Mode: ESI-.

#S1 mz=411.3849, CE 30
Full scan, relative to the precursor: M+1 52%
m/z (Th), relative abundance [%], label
411.3849, 100, C26H51O3- (precursor)
365.3794, 17, C25H49O-
68.8610, 3, 
97.2622, 2, 
366.3834, 1, 
Annotation: The ion is C26H51O3-. Likely class: Fatty Acyls. Retention time: 1173 s.

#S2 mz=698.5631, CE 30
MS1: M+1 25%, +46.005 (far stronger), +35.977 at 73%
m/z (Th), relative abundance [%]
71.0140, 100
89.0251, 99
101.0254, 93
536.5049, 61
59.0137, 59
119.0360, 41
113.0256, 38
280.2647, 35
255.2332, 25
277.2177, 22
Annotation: Low-mass fragments fit 89.0251 C3H5O3-, 71.0140 C3H3O2-, 59.0137 C2H3O2-. Commonly read as 89.0251 (lactate), though other structures fit. No formula scored well. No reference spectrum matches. Retention time: 1140 s.

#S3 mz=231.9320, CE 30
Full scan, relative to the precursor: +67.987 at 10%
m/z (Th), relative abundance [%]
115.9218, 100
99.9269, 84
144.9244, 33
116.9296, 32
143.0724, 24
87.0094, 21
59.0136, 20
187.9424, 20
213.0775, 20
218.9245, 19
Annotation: Likely inorganic or metal-containing ion. Retention time: 1084 s.

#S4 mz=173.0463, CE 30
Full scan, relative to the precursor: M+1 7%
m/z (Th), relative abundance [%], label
173.0463, 100, C7H9O5- (precursor)
111.0826, 93, 
129.0568, 42, C6H9O3-
155.0360, 39, C7H7O4-
87.0094, 29, C3H3O3-
111.0463, 28, C6H7O2-
59.0137, 18, C2H3O2-
85.0301, 16, C4H5O2-
129.0931, 13, 
57.0344, 11, C3H5O-
Annotation: The ion is C7H9O5-. Retention time: 1088 s.

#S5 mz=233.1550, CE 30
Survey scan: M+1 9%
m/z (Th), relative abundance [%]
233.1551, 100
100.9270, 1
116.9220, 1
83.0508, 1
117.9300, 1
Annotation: Ion formula probably C15H21O2-. Retention time: 1142 s.

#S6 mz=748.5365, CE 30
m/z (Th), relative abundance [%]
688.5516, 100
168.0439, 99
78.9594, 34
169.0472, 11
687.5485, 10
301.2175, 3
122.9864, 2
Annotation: No formula scored well. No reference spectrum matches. The spectrum may be mixed. Retention time: 1112 s.

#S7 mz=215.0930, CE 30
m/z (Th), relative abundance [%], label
215.0929, 100, C10H15O5- (precursor)
171.1036, 62, C9H15O3-
59.0137, 40, C2H3O2-
197.1191, 23, 
125.0982, 20, C8H13O-
153.0930, 17, C9H13O2-
153.1295, 14, 
87.0094, 13, C3H3O3-
111.0462, 12, C6H7O2-
73.0296, 12, C3H5O2-
Annotation: Ion formula probably C10H15O5-. The spectrum may be mixed. Retention time: 1081 s.

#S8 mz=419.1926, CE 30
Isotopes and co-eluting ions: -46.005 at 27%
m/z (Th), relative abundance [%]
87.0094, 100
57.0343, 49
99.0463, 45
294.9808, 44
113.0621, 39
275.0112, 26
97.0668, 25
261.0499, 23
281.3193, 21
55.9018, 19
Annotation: Ion formula probably C19H31O10-. Retention time: 1090 s.

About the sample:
Organism or sample type: Homo sapiens
Acquired on: Thermo Q Exactive Orbitrap
Study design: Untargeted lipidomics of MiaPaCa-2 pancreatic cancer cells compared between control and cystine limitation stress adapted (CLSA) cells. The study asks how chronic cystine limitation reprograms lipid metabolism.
Run details: strain: MiaPaCa-2; extract: methanol/MTBE/water lipid extraction (upper MTBE phase); material: pancreatic cancer cells; chromatography: Reversed phase; Cadenza CD-C18 HPLC column (3.0 μm) 2.0 mm i.d. x 150 mm length (Imtakt, CD025)
Data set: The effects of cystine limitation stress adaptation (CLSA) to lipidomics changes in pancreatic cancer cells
